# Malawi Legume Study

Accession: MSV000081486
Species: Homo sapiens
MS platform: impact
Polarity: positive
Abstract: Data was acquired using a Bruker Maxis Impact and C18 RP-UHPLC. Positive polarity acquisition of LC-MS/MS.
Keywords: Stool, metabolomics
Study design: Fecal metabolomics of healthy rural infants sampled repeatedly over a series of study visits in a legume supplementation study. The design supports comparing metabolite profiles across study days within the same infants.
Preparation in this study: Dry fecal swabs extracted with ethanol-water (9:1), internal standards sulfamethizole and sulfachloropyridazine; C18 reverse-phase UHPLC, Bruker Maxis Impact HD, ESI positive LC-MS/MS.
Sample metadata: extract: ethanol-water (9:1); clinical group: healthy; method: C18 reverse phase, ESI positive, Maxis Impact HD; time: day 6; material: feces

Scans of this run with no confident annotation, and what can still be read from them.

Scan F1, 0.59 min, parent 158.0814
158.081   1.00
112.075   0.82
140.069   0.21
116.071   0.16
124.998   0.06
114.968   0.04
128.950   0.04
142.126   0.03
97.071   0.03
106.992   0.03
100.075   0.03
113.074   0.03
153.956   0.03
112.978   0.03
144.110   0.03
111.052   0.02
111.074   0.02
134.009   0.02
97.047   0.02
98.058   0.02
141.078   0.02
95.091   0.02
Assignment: [M+H]+ of C7H11NO3, probably N-acetylproline, CC(=O)N1CCCC1C(=O)O. This scan alone may not settle the call.
Candidates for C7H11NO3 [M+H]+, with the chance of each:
- N-acetylproline, CC(=O)N1CCCC1C(=O)O (0.90)
- something else (0.10)
Annotated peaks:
- 158.081 precursor
- 140.069 C7H10NO2+ (H2O lost)
- 116.071 C5H10NO2+ (C2H2O lost)
- 112.075 C6H10NO+ (CH2O2 lost)

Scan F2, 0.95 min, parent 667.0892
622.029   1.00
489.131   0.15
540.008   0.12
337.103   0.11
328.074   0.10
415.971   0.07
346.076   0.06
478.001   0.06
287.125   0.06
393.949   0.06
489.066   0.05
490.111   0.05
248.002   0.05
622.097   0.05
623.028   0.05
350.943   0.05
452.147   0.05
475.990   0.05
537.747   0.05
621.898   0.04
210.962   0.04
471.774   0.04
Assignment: Tentative composition C25H20Cl2F7N8O2+. This scan alone may not settle the call.

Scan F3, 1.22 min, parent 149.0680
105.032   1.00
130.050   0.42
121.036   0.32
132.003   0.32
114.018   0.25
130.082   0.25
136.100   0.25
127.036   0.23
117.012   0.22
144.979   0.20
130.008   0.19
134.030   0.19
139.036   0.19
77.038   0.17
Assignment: Mass differences fit C2H4 to 121.036.

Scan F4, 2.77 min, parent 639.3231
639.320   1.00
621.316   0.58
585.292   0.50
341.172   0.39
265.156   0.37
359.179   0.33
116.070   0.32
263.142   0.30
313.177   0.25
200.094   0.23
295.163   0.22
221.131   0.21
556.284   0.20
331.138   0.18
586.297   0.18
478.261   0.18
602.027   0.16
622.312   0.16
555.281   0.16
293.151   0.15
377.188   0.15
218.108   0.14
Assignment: Mass differences fit H2O to 621.316, 3 H2O to 585.292. By mass alone: 116.070 C5H10NO2+. Tentative formulas, best first: C42H43N2O4+, score 0.22.

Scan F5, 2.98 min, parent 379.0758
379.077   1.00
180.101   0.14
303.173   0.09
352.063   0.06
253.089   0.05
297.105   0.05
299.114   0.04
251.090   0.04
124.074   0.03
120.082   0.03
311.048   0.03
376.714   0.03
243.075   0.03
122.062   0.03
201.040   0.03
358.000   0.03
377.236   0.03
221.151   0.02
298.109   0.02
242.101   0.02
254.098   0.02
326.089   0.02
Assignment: Mass differences fit HCN to 352.063.

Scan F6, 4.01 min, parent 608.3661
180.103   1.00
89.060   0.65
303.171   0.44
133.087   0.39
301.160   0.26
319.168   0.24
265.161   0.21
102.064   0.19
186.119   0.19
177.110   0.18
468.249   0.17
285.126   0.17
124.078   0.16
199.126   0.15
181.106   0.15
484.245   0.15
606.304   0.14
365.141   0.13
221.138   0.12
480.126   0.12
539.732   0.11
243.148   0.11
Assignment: By mass alone: 102.064 C3H8N3O+, 89.060 C4H9O2+. Often a marker: 89.060 (polyethylene glycol unit); isomers are possible.

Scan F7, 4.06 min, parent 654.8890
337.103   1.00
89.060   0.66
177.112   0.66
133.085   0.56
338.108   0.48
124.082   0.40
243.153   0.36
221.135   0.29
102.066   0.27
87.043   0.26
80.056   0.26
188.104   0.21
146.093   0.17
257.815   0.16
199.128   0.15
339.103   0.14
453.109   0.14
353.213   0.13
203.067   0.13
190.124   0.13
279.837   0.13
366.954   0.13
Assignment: By mass alone: 89.060 C4H9O2+, 87.043 C4H7O2+. Often a marker: 89.060 (polyethylene glycol unit); isomers are possible.

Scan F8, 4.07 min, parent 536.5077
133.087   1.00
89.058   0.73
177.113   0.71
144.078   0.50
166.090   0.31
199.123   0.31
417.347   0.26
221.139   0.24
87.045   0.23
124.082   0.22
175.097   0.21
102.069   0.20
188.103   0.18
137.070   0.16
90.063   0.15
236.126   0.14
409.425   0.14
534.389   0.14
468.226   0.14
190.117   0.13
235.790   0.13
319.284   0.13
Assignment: By mass alone: 89.058 C4H9O2+, 87.045 C4H7O2+. Often a marker: 89.058 (polyethylene glycol unit); isomers are possible.

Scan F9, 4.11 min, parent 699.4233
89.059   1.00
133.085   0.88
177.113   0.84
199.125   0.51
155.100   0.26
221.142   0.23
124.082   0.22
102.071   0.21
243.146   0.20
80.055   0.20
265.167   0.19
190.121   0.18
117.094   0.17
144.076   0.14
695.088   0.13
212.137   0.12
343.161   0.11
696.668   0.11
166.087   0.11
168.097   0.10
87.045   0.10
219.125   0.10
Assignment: By mass alone: 89.059 C4H9O2+, 87.045 C4H7O2+. Often a marker: 89.059 (polyethylene glycol unit); isomers are possible.

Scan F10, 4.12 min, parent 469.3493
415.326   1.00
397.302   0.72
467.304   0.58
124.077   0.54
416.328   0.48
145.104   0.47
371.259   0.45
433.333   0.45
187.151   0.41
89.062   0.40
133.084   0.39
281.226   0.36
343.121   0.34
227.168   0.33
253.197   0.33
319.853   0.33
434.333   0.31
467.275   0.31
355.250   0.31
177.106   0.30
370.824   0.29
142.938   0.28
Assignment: Tentative composition C27H49O6+. This scan alone may not settle the call.

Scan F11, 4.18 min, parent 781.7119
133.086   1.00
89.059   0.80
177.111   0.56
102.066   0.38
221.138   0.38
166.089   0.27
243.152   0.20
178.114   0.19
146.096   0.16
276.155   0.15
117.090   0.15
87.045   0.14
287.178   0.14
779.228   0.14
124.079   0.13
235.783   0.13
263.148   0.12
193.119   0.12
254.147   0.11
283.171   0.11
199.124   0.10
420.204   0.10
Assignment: By mass alone: 89.059 C4H9O2+, 87.045 C4H7O2+. Often a marker: 89.059 (polyethylene glycol unit); isomers are possible.

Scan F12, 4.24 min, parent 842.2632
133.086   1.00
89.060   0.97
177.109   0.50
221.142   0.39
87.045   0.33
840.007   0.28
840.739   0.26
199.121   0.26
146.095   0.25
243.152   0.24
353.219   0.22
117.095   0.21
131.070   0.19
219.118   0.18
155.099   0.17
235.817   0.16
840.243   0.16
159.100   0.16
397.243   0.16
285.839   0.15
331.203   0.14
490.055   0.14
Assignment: By mass alone: 89.060 C4H9O2+, 87.045 C4H7O2+. Often a marker: 89.060 (polyethylene glycol unit); isomers are possible.

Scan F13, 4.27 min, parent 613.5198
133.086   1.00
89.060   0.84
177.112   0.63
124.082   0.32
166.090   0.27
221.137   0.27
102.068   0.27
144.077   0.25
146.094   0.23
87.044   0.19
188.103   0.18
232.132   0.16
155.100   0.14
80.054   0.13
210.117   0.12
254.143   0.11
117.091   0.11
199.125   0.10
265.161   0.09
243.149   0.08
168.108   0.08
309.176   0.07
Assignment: By mass alone: 89.060 C4H9O2+, 87.044 C4H7O2+. Often a marker: 89.060 (polyethylene glycol unit); isomers are possible.

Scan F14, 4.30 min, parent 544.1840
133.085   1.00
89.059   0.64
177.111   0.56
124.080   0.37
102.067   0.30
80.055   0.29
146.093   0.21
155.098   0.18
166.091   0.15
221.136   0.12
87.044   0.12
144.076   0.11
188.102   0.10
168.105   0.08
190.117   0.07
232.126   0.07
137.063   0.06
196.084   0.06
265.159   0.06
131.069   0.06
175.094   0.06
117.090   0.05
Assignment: By mass alone: 89.059 C4H9O2+, 87.044 C4H7O2+. Often a marker: 89.059 (polyethylene glycol unit); isomers are possible.

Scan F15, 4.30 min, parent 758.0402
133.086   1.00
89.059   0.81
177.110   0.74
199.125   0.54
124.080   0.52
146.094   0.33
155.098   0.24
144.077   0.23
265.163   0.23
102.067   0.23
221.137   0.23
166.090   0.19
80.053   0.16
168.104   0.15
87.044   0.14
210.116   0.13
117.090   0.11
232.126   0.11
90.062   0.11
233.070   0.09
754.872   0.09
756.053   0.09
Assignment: By mass alone: 89.059 C4H9O2+, 87.044 C4H7O2+. Often a marker: 89.059 (polyethylene glycol unit); isomers are possible.
